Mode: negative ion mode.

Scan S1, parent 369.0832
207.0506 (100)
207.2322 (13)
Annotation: Likely formula C16H18O10 ([M-H]-, ion C16H17O10-). A better scan would help confirm this. It comes off at 2.6 min. Energy setting: 30.
Fragment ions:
  207.0506 C7H11O7- (C9H6O3 lost)
Structure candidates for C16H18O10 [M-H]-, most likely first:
  O=C(C=Cc1ccc(O)c(O)c1)OC1CC(O)(C(=O)O)C(O)C(O)C1O, p=15%
  O=C(C=Cc1ccc(O)c(O)c1)OC1C(O)C(O)CC(O)(C(=O)O)C1O (in silico), p=6%
  other, p=79%

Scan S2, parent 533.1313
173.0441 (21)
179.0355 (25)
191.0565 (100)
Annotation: Likely formula C25H26O13 ([M-H]-, ion C25H25O13-). Class: Organooxygen compounds. It comes off at 1.8 min. Energy setting: 30.
Fragment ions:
  191.0565 C7H11O6-
  179.0355 C9H7O4-

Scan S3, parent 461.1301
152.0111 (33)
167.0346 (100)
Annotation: Likely formula C19H26O13 ([M-H]-, ion C19H25O13-). It comes off at 1.8 min. Energy setting: 30.
Fragment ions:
  167.0346 C8H7O4-
  152.0111 C7H4O4-•

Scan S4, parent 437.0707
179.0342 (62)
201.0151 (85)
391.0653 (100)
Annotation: Composition C17H18NaO12-; not identified further. Another ion of the same compound would help confirm this. It comes off at 2.4 min. Energy setting: 30.
Fragment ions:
  391.0653 C16H16NaO10- (CH2O2 lost)
  179.0342 C9H7O4-

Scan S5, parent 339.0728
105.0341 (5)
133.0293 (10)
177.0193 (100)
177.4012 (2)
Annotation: [M-H]- of C15H16O9; a weak lead is Esculin, O=c1ccc2cc(OC3OC(CO)C(O)C(O)C3O)c(O)cc2o1 or something close to it. It comes off at 2.2 min. Energy setting: 30.
Fragment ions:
  177.0193 C9H5O4- (C6H10O5 lost)
  133.0293 C8H5O2-
  105.0341 C7H5O-
Structure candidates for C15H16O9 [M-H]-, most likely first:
  Esculin, O=c1ccc2cc(OC3OC(CO)C(O)C(O)C3O)c(O)cc2o1, p=52%
  Cichoriin, O=c1ccc2cc(O)c(OC3OC(CO)C(O)C(O)C3O)cc2o1, p=6%
  Daphnin, O=c1ccc2ccc(OC3OC(CO)C(O)C(O)C3O)c(O)c2o1, p=4%
  other, p=38%

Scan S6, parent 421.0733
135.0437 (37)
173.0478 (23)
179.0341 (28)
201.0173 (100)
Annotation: Best ion formula, uncertain: C17H18NaO11-. Another ion of the same compound would help confirm this. It comes off at 2.2 min. Energy setting: 30.
Fragment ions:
  201.0173 C9H6NaO4-
  179.0341 C9H7O4-

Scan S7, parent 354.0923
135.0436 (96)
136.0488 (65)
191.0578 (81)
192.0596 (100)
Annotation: Composition C16H17O9-; not identified further. What was isolated is the M+1 isotope of that ion. It comes off at 1.8 min. Energy setting: 30.

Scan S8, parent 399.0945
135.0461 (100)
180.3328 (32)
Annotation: Best ion formula, uncertain: C17H19O11-. A better scan would help confirm this. It comes off at 2.3 min. Energy setting: 30.

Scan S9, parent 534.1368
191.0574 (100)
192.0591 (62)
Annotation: Best ion formula, uncertain: C25H25O13-. What was isolated is the M+1 isotope of that ion. It comes off at 1.8 min. Energy setting: 30.

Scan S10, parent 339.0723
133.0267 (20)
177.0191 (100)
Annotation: [M-H]- of C15H16O9; a weak lead is Esculin, O=c1ccc2cc(OC3OC(CO)C(O)C(O)C3O)c(O)cc2o1 or something close to it. Class: Coumarins and derivatives. It comes off at 2.0 min. Energy setting: 30.
Fragment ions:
  177.0191 C9H5O4- (C6H10O5 lost)
Structure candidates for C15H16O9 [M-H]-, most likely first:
  Esculin, O=c1ccc2cc(OC3OC(CO)C(O)C(O)C3O)c(O)cc2o1, p=52%
  Cichoriin, O=c1ccc2cc(O)c(OC3OC(CO)C(O)C(O)C3O)cc2o1, p=6%
  Daphnin, O=c1ccc2ccc(OC3OC(CO)C(O)C(O)C3O)c(O)c2o1, p=4%
  other, p=38%

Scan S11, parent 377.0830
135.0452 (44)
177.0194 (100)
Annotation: Best ion formula, uncertain: C19H18ClO6-. A better scan would help confirm this. It comes off at 2.2 min. Energy setting: 30.
Fragment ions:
  177.0194 C9H5O4-
  135.0452 C8H7O2-

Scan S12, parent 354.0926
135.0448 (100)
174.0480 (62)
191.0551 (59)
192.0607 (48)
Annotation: [M-H]- of C16H18O9, probably Chlorogenic Acid, O=C(C=Cc1ccc(O)c(O)c1)OC1CC(O)(C(=O)O)CC(O)C1O. Class: Cinnamic acids and derivatives. What was isolated is the M+1 isotope of that ion. It comes off at 2.4 min. Energy setting: 30.

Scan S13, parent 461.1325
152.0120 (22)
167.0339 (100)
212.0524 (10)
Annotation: Likely formula C19H26O13 ([M-H]-, ion C19H25O13-). It comes off at 1.8 min. Energy setting: 30.
Fragment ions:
  167.0339 C8H7O4-
  152.0120 C7H4O4-•

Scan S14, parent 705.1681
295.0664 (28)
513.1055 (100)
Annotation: Best ion formula, uncertain: C32H33O18-. A better scan would help confirm this. It comes off at 2.5 min. Energy setting: 30.
Fragment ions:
  513.1055 C25H21O12- (C7H12O6 lost)
  295.0664 C10H15O10-
Structure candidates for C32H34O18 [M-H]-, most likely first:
  O=C(OC1CC(O)(C(=O)O)CC(O)C1O)C1=Cc2cc(O)c(O)cc2C(c2ccc(O)c(O)c2)C1C(=O)OC1CC(O)(C(=O)O)CC(O)C1O, p=25%
  other, p=75%

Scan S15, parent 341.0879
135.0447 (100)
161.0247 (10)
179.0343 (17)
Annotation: [M-H]- of C15H18O9; probably Caffeic acid hexoside, O=C(C=Cc1ccc(O)c(O)c1)OC1OC(CO)C(O)C(O)C1O or a near isomer. It comes off at 2.1 min. Energy setting: 30.
Fragment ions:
  179.0343 C9H7O4- (C6H10O5 lost)
  161.0247 C9H5O3- (C6H12O6 lost)
  135.0447 C8H7O2-
Structure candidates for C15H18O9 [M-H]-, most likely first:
  Caffeic acid hexoside, O=C(C=Cc1ccc(O)c(O)c1)OC1OC(CO)C(O)C(O)C1O, p=13%
  O=C(C=Cc1ccc(O)c(O)c1)OC1C(O)C(O)C(O)C(O)C1O, p=5%
  O=CC(OC(=O)C=Cc1ccc(O)c(O)c1)C(O)C(O)C(O)CO, p=5%
  Glucocaffeic acid, O=C(O)C=Cc1ccc(OC2OC(CO)C(O)C(O)C2O)c(O)c1, p=4%
  Caffeic acid 3-glucoside, O=C(O)C=Cc1ccc(O)c(OC2OC(CO)C(O)C(O)C2O)c1, p=3%
  other, p=70%

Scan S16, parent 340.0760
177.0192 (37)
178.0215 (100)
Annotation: Composition C15H15O9-; not identified further. What was isolated is the M+1 isotope of that ion. It comes off at 2.1 min. Energy setting: 30.

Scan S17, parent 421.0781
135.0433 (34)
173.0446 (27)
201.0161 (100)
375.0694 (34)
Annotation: Best ion formula, uncertain: C17H18NaO11-. Another ion of the same compound would help confirm this. It comes off at 2.3 min. Energy setting: 30.
Fragment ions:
  375.0694 C16H16NaO9- (CH2O2 lost)
  201.0161 C9H6NaO4-
  173.0446 C7H9O5-
  135.0433 C6H8NaO2-

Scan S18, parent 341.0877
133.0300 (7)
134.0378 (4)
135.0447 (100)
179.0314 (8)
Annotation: [M-H]- of C15H18O9; probably Caffeic acid 3-glucoside, O=C(O)C=Cc1ccc(O)c(OC2OC(CO)C(O)C(O)C2O)c1 or a near isomer. Class: Organooxygen compounds. It comes off at 2.3 min. Energy setting: 30.
Fragment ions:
  135.0447 C8H7O2-
  133.0300 C8H5O2-
Structure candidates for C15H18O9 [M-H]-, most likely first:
  Glucocaffeic acid, O=C(O)C=Cc1ccc(OC2OC(CO)C(O)C(O)C2O)c(O)c1, p=10%
  Caffeic acid hexoside, O=C(C=Cc1ccc(O)c(O)c1)OC1OC(CO)C(O)C(O)C1O, p=10%
  Caffeic acid 3-glucoside, O=C(O)C=Cc1ccc(O)c(OC2OC(CO)C(O)C(O)C2O)c1, p=6%
  other, p=74%

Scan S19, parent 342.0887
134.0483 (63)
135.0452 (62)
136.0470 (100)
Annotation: [M+HCOO]- of C11H15N5O3S; probably 5'-methylthioadenosine, CSCC1OC(n2cnc3c(N)ncnc32)C(O)C1O or a near isomer. A better scan would help confirm this. It comes off at 2.5 min. Energy setting: 30.
Fragment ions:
  135.0452 C8H7O2-
  134.0483 C7H6N2O-•

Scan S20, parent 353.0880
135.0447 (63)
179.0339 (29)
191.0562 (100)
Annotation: [M-H]- of C16H18O9, probably Chlorogenic Acid, O=C(C=Cc1ccc(O)c(O)c1)OC1CC(O)(C(=O)O)CC(O)C1O. Class: Cinnamic acids and derivatives. It comes off at 1.9 min. Energy setting: 30.
Fragment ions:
  191.0562 C7H11O6- quinate
  179.0339 C9H7O4- caffeate
  135.0447 C8H7O2- (piece *C=Cc1ccc(O)c(O)c1)
Structure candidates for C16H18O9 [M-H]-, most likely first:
  Chlorogenic Acid, O=C(C=Cc1ccc(O)c(O)c1)OC1CC(O)(C(=O)O)CC(O)C1O, p=86%
  Cryptochlorogenic acid, O=C(C=Cc1ccc(O)c(O)c1)OC1C(O)CC(O)(C(=O)O)CC1O, p=4%
  other, p=10%

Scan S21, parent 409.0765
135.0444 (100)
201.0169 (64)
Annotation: Likely formula C15H18O9 ([M-H+HCOONa]-, ion C16H18NaO11-). Another ion of the same compound would help confirm this. It comes off at 2.4 min. Energy setting: 30.
Fragment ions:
  201.0169 C9H6NaO4-
  135.0444 C8H7O2-

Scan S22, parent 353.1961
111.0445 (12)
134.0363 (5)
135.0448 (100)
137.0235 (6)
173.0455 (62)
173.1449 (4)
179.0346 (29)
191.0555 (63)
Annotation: Candidate ion formulas, none certain: C19H29O6- 0.56. Top candidate: [M-H]- of C19H30O6. Under C19H29O6-: main product ions: 191.0555 C7H11O6-, 179.0346 C9H7O4-, 173.0455 C7H9O5-, 137.0235 C7H5O3-, 135.0448 C8H7O2-, 111.0445 C6H7O2-. The spectrum may be mixed. It comes off at 2.3 min. Energy setting: 30.

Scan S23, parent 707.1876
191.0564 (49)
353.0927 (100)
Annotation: Composition C32H35O18-; not identified further. It comes off at 2.3 min. Energy setting: 30.
Fragment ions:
  353.0927 C9H21O14-
  191.0564 C7H11O6-

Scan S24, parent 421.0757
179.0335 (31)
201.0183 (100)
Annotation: Best ion formula, uncertain: C17H18NaO11-. Another ion of the same compound would help confirm this. It comes off at 2.1 min. Energy setting: 30.

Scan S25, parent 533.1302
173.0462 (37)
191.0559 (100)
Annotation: Likely formula C25H26O13 ([M-H]-, ion C25H25O13-). It comes off at 2.1 min. Energy setting: 30.
Fragment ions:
  191.0559 C7H11O6-
  173.0462 C7H9O5-
Structure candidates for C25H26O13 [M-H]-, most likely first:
  COc1cc(C(=O)OC2CC(O)(C(=O)O)CC(O)C2OC(=O)C=Cc2ccc(O)c(O)c2)cc(OC)c1O, p=8%
  COc1cc(C(=O)OC2CC(O)(C(=O)O)CC(OC(=O)C=Cc3ccc(O)c(O)c3)C2O)cc(OC)c1O, p=4%
  other, p=88%

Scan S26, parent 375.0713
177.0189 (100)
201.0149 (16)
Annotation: [M+Na-2H]- of C16H18O9; a weak lead is Cryptochlorogenic acid, O=C(C=Cc1ccc(O)c(O)c1)OC1C(O)CC(O)(C(=O)O)CC1O or something close to it. Another ion of the same compound would help confirm this. It comes off at 2.1 min. Energy setting: 30.
Fragment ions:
  177.0189 C9H5O4- (C7H11NaO5 lost)

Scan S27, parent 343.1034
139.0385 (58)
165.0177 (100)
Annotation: Best ion formula, uncertain: C15H19O9-. A better scan would help confirm this. It comes off at 1.8 min. Energy setting: 30.

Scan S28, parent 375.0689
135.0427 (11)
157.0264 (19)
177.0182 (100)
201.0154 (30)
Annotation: [M+Na-2H]- of C16H18O9; a weak lead is Cryptochlorogenic acid, O=C(C=Cc1ccc(O)c(O)c1)OC1C(O)CC(O)(C(=O)O)CC1O or something close to it. Another ion of the same compound would help confirm this. It comes off at 2.1 min. Energy setting: 30.
Fragment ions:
  201.0154 C9H6NaO4- (C7H10O5 lost)
  177.0182 C9H5O4- (C7H11NaO5 lost)
  157.0264 C8H6NaO2-
  135.0427 C6H8NaO2-

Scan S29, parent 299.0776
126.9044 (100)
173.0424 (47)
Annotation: Best ion formula, uncertain: C13H15O8-. A better scan would help confirm this. Much of the strong signal is not assigned to this ion. It comes off at 2.4 min. Energy setting: 30.

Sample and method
Organism: Ipomoea batatas
Mass spectrometer: Shimadzu LCMS-9030
Extract: 80% methanol
Strain: Jane
Method: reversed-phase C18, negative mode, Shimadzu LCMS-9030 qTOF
Material: leaves
Sample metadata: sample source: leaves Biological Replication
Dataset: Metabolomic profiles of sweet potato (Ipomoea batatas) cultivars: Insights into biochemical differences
